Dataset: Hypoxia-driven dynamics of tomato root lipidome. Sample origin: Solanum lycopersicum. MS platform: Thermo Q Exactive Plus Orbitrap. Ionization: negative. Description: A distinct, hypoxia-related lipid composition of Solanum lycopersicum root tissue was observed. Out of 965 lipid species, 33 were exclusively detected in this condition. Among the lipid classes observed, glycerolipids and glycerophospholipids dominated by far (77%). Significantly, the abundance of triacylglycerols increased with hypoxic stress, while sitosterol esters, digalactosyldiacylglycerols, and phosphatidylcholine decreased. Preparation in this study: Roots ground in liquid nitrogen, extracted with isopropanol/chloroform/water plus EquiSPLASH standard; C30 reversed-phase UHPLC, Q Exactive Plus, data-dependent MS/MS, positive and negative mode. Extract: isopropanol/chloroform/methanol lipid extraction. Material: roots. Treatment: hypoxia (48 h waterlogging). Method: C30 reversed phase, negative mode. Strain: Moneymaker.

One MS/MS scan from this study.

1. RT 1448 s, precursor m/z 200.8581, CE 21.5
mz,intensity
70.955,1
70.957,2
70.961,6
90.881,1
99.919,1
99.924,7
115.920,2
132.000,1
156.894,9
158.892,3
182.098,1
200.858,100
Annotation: Reads as inorganic or metal-containing ion.
